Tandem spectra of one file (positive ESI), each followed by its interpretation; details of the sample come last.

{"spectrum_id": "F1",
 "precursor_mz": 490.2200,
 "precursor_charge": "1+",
 "msms": {"56.038": 6, "75.997": 6, "81.001": 7, "86.091": 7, "86.096": [31, "C5H12N+"], "104.107": [100, "C5H14NO+"], "146.982": [12, "C2H5NaO4P+"], "184.074": 8, "389.315": 8, "418.481": 7, "431.144": [34, "C17H29NaO9P+ (C3H9N lost)"], "455.388": 9, "471.792": 8}}
-> A weak lead: LPC 12:2;O2, C20H38NO9P, [M+Na]+. Confidence 0.60. tR 2.9 min.

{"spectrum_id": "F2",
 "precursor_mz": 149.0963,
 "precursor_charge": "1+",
 "msms": {"55.018": [18, "C3H3O+ (C7H10 lost)"], "79.054": [26, "C6H7+ (C4H6O lost)"], "89.940": 34, "91.054": [24, "C7H7+ (C3H6O lost)"], "93.070": [51, "C7H9+ (C3H4O lost)"], "105.070": [8, "C8H9+ (C2H4O lost)"], "107.049": [20, "C7H7O+ (C3H6 lost)"], "107.086": [17, "C8H11+ (C2H2O lost)"], "107.951": 33, "121.029": 8, "121.065": [31, "C8H9O+ (C2H4 lost)"], "121.101": [8, "C9H13+ (CO lost)"], "122.019": 31, "125.961": 32, "130.967": 59, "131.086": [24, "C10H11+ (H2O lost)"], "132.004": 10, "149.096": [100, "C10H13O+ (precursor)"]}}
-> Ion formula C10H13O+; adduct and structure open. Confidence 0.96. tR 3.1 min.

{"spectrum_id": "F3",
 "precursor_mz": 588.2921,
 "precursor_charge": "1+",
 "msms": {"55.018": [5, "C3H3O+"], "62.060": [6, "C2H8NO+"], "86.097": [33, "C5H12N+"], "104.107": [100, "C5H14NO+"], "184.073": 15, "318.000": 7, "373.945": 8, "405.225": 27, "529.218": [16, "C23H39NaO10P+ (C3H9N lost)"]}}
-> Likely formula C26H48NO10P ([M+Na]+, ion C26H48NNaO10P+). This ion alone may not settle the call. Confidence 0.73. tR 4.2 min.

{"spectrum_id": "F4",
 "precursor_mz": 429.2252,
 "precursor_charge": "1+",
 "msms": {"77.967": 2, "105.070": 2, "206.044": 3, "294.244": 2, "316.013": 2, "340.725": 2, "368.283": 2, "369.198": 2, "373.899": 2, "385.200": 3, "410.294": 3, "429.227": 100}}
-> Ion formula probably C23H34NaO6+. This scan alone may not settle the call. tR 4.4 min.

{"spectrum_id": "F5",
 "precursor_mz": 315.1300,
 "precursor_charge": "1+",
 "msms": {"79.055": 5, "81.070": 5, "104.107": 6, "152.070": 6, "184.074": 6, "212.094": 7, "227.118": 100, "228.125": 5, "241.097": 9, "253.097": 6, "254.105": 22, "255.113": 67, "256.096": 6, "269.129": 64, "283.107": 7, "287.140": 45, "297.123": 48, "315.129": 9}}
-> Small ions: 104.107 C5H14NO+, 81.070 C6H9+, 79.055 C6H7+. No confident formula. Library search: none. tR 3.8 min.

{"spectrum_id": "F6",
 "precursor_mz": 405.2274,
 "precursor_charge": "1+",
 "msms": {"55.018": [11, "C3H3O+"], "57.034": [17, "C3H5O+"], "79.054": [8, "C6H7+"], "81.034": [10, "C5H5O+"], "81.070": [10, "C6H9+"], "93.070": [8, "C7H9+"], "95.049": [13, "C6H7O+"], "99.080": [9, "C6H11O+"], "104.107": 11, "109.065": [12, "C7H9O+"], "115.039": [9, "C5H7O3+"], "115.054": [7, "C9H7+"], "129.055": [100, "C6H9O3+"], "147.080": [9, "C10H11O+"], "164.869": 8, "219.097": 10, "405.229": [52, "C23H33O6+ (precursor)"]}}
-> Ion formula probably C23H33O6+. Confidence 0.76. tR 4.1 min.

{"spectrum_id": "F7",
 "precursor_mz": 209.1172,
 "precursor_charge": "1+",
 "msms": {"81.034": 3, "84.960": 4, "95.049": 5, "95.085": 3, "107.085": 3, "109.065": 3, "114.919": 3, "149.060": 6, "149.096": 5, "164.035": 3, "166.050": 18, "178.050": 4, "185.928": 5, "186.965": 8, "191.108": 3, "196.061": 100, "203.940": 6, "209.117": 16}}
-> Probably not a sample metabolite as such: calcium adduct ion, CaC6H21N2O3+. Confidence 0.53. tR 3.7 min.

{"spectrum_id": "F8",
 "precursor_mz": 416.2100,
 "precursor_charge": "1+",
 "msms": {"63.947": 7, "73.952": 6, "334.893": 8, "398.201": [29, "C23H29ClN3O+ (H2O lost)"], "416.212": [100, "C23H31ClN3O2+ (precursor)"]}}
-> Ion formula probably C23H31ClN3O2+. Confidence 0.53. tR 4.0 min.

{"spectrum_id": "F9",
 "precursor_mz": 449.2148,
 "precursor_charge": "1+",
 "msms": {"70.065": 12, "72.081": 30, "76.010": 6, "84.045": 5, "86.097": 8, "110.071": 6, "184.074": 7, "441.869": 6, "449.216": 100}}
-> Small ions: 110.071 C5H8N3+, 86.097 C5H12N+, 84.045 C4H6NO+, 72.081 C4H10N+, 70.065 C4H8N+. Possible markers: 110.071 (histidine immonium), 84.045 (glutamate or glutamine fragment), 70.065 (proline immonium). Ranked ion formulas (unconfirmed): C20H29N6O6+ (80% of fragment height). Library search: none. tR 3.4 min.

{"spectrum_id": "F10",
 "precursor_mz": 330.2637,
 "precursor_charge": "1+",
 "msms": {"67.055": [44, "C5H7+"], "71.086": [17, "C5H11+"], "81.070": [48, "C6H9+"], "83.086": [11, "C6H11+"], "95.086": [20, "C7H11+"], "97.101": [37, "C7H13+"], "99.081": [38, "C6H11O+"], "107.050": [15, "C7H7O+"], "107.086": [15, "C8H11+"], "109.101": [71, "C8H13+"], "125.096": [15, "C8H13O+"], "149.133": [30, "C11H17+"], "155.107": [47, "C9H15O2+"], "173.117": [100, "C9H17O3+"], "189.113": [12, "C9H17O4+"], "195.139": 40, "277.217": [18, "C18H29O2+ (2 H2O + NH3 lost)"], "295.227": [13, "C18H31O3+ (H2O + NH3 lost)"]}}
-> Likely formula C18H32O4 ([M+NH4]+, ion C18H36NO4+). Confidence 0.82. tR 4.4 min.

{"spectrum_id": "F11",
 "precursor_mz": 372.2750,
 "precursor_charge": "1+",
 "msms": {"55.055": [16, "C4H7+"], "67.055": [9, "C5H7+"], "69.070": [17, "C5H9+"], "71.086": [37, "C5H11+"], "79.055": [8, "C6H7+"], "81.070": [9, "C6H9+"], "83.086": [21, "C6H11+"], "93.070": [18, "C7H9+"], "95.085": [11, "C7H11+"], "97.101": [50, "C7H13+"], "99.081": [22, "C6H11O+"], "107.085": [17, "C8H11+"], "109.065": [8, "C7H9O+"], "125.096": [65, "C8H13O+"], "171.102": [18, "C9H15O3+"], "189.112": [64, "C9H17O4+"], "277.217": [26, "C18H29O2+ (C2H9NO3 lost)"], "294.242": [100, "C18H32NO2+ (C2H6O3 lost)"]}}
-> Likely formula C20H37NO5 ([M+H]+, ion C20H38NO5+). Confidence 0.76. tR 4.1 min.

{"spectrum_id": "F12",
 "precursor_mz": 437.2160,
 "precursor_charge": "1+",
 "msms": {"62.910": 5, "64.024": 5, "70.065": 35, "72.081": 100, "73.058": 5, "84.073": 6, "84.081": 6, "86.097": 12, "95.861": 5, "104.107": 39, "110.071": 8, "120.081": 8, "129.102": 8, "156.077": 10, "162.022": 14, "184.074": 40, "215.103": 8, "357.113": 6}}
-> Small ions: 156.077 C6H10N3O2+, 129.102 C6H13N2O+, 120.081 C8H10N+, 110.071 C5H8N3+, 104.107 C5H14NO+, 86.097 C5H12N+, 84.081 C5H10N+, 72.081 C4H10N+, 70.065 C4H8N+. Possible markers: 104.107 (choline), 70.065 (proline immonium). No confident formula. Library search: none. tR 3.1 min.

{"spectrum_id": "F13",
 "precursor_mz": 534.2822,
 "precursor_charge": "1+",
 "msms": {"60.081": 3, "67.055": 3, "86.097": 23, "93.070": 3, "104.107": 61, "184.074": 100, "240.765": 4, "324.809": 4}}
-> Ranked ion formulas (unconfirmed): C25H45NO9P+ (88% of fragment height); C30H41NNaO6+ (88% of fragment height). Top candidate: [M+H]+ of C25H44NO9P. Under C25H45NO9P+: fragments: 184.074 C5H15NO4P+, 104.107 C5H14NO+, 86.097 C5H12N+. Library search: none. tR 4.1 min.

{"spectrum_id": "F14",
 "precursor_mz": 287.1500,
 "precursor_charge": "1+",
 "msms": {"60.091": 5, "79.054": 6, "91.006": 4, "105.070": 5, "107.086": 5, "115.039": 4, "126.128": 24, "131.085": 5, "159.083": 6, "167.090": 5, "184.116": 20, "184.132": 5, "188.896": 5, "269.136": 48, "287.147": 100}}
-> Mass differences fit C6H12O6 to 107.086. Small ions: 131.085 C10H11+, 126.128 C8H16N+, 115.039 C5H7O3+, 107.086 C8H11+, 105.070 C8H9+, 79.054 C6H7+. No confident formula. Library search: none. tR 3.2 min.

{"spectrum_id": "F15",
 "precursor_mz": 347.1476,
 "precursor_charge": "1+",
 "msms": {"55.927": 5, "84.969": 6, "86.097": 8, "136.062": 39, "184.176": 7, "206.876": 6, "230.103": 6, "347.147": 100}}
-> Small ions: 136.062 C5H6N5+, 86.097 C5H12N+. Possible markers: 136.062 (protonated adenine), 86.097 (leucine or isoleucine immonium). No confident formula. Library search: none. tR 3.0 min.

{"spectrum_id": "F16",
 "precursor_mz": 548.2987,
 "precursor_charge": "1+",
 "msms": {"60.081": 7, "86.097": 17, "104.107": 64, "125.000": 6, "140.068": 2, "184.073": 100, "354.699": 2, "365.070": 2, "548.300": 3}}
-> Ranked ion formulas (unconfirmed): C26H47NO9P+ (72% of fragment height); C31H43NNaO6+ (76% of fragment height). Top candidate: [M+H]+ of C26H46NO9P. Under C26H47NO9P+: peaks explained: 184.073 C5H15NO4P+, 125.000 C2H6O4P+, 104.107 C5H14NO+, 86.097 C5H12N+, 60.081 C3H10N+. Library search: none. tR 4.5 min.

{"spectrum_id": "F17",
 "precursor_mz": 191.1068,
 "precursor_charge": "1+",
 "msms": {"67.055": [6, "C5H7+"], "79.054": [14, "C6H7+"], "81.070": [5, "C6H9+"], "91.054": [33, "C7H7+"], "93.070": [7, "C7H9+ (C5H6O2 lost)"], "105.070": [30, "C8H9+ (C4H6O2 lost)"], "107.049": [14, "C7H7O+ (C5H8O lost)"], "107.085": [6, "C8H11+ (C4H4O2 lost)"], "117.070": [38, "C9H9+ (C3H6O2 lost)"], "119.086": [56, "C9H11+ (C3H4O2 lost)"], "121.065": [7, "C8H9O+ (C4H6O lost)"], "131.086": [54, "C10H11+ (C2H4O2 lost)"], "145.101": [100, "C11H13+ (CH2O2 lost)"], "147.117": [15, "C11H15+ (CO2 lost)"], "149.060": [14, "C9H9O2+ (C3H6 lost)"], "163.112": [17, "C11H15O+ (CO lost)"], "173.097": [37, "C12H13O+ (H2O lost)"], "191.107": [85, "C12H15O2+ (precursor)"]}}
-> [M+H]+ of C12H14O2; probably CCC=Cc1oc(O)c2c1CCC=C2 or a near isomer. Confidence 0.71. tR 3.8 min.
Structure candidates for C12H14O2 [M+H]+, most likely first: CCC=Cc1oc(O)c2c1CCC=C2, p=0.48 | something else, p=0.52

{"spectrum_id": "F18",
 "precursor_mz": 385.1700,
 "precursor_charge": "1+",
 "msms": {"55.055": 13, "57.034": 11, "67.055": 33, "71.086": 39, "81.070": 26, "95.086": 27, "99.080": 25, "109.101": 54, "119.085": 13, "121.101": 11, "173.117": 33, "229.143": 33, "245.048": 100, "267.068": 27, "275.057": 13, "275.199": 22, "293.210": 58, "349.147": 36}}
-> Small ions: 121.101 C9H13+, 119.085 C9H11+, 109.101 C8H13+, 99.080 C6H11O+, 95.086 C7H11+, 81.070 C6H9+, 71.086 C5H11+, 67.055 C5H7+, 57.034 C3H5O+, 55.055 C4H7+. No confident formula. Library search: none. tR 4.4 min.

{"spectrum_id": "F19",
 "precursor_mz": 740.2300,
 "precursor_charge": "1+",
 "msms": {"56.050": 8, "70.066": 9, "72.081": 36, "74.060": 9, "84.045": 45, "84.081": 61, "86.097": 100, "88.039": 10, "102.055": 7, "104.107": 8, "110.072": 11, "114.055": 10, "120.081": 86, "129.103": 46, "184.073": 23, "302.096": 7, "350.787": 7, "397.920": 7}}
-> Small ions: 129.103 C6H13N2O+, 120.081 C8H10N+, 114.055 C5H8NO2+, 110.072 C5H8N3+, 104.107 C5H14NO+, 102.055 C4H8NO2+, 88.039 C3H6NO2+, 86.097 C5H12N+, 84.081 C5H10N+, 84.045 C4H6NO+, 74.060 C3H8NO+, 72.081 C4H10N+, 70.066 C4H8N+, 56.050 C3H6N+. Possible markers: 120.081 (phenylalanine immonium), 84.081 (lysine or pipecolate immonium), 84.045 (glutamate or glutamine fragment). Ranked ion formulas (unconfirmed): C35H38N3O15+ (91% of fragment height). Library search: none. tR 4.3 min.

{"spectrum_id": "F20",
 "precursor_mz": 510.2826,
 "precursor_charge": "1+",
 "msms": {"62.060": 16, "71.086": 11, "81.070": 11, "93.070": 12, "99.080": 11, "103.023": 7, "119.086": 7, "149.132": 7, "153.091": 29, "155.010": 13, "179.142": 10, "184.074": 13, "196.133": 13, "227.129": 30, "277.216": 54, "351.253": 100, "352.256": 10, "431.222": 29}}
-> Ranked ion formulas (unconfirmed): C23H45NO9P+ (90% of fragment height). Top candidate: [M+H]+ of C23H44NO9P. Under C23H45NO9P+: main product ions: 431.222 C21H36O7P+, 351.253 C21H35O4+, 277.216 C18H29O2+, 227.129 C12H19O4+, 196.133 C11H18NO2+, 184.074 C5H15NO4P+, 179.142 C12H19O+, 155.010 C3H8O5P+, 153.091 C9H13O2+, 149.132 C11H17+, 119.086 C9H11+, 99.080 C6H11O+, 93.070 C7H9+, 81.070 C6H9+, 71.086 C5H11+, 62.060 C2H8NO+. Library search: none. tR 4.3 min.

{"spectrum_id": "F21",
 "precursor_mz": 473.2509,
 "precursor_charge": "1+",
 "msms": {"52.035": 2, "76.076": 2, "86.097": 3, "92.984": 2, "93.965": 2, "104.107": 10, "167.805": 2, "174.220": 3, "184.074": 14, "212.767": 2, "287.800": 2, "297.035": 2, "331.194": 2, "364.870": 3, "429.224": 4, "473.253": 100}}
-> Small ions: 104.107 C5H14NO+, 86.097 C5H12N+, 76.076 C3H10NO+. Possible markers: 104.107 (choline). No confident formula. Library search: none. tR 4.3 min.

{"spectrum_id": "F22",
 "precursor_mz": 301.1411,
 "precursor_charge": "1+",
 "msms": {"52.006": 4, "55.898": 4, "67.055": [5, "C5H7+"], "123.080": [58, "C8H11O+"], "125.160": 5, "161.084": 5, "245.047": 10, "255.115": 16, "301.141": [100, "C16H22NaO4+ (precursor)"]}}
-> Ion formula probably C16H22NaO4+. Confidence 0.73. tR 3.3 min.

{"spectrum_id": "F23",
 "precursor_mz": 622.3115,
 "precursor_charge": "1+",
 "msms": {"53.934": 3, "56.899": 3, "72.081": [7, "C4H10N+"], "86.097": [48, "C5H12N+"], "98.946": 3, "103.911": 4, "104.107": [100, "C5H14NO+"], "146.982": [6, "C2H5NaO4P+"], "184.074": 28, "225.813": 4, "291.778": 4, "377.182": 4, "439.247": 16, "546.316": 4, "563.241": [4, "C27H41NaO9P+ (C3H9N lost)"]}}
-> A weak lead: PC 22:5;O, C30H50NO9P, [M+Na]+. Confidence 0.62. tR 4.3 min.

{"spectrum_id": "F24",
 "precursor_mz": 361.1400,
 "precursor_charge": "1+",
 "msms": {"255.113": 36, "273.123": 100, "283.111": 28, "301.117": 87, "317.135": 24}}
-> Ion formula C18H21N2O6+; adduct and structure open. This scan alone may not settle the call. tR 2.9 min.

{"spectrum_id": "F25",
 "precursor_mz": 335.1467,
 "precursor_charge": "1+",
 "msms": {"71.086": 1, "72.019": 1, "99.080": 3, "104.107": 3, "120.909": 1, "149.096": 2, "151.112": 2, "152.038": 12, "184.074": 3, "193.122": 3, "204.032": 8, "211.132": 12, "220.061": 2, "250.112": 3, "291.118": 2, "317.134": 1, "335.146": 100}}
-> Ion formula probably C16H24NaO6+. This scan alone may not settle the call. tR 3.3 min.

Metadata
Species: Mus musculus
Acquired on: Q Exactive
Study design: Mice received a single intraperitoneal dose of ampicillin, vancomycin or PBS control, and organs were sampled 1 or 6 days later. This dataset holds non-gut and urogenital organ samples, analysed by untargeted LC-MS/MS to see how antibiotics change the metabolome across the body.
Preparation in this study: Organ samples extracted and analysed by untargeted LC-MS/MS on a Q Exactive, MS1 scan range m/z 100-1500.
This injection: sex: female; material: heart
Title: ABX 3D Mouse Plates 22-28
Tags: 3DMouse
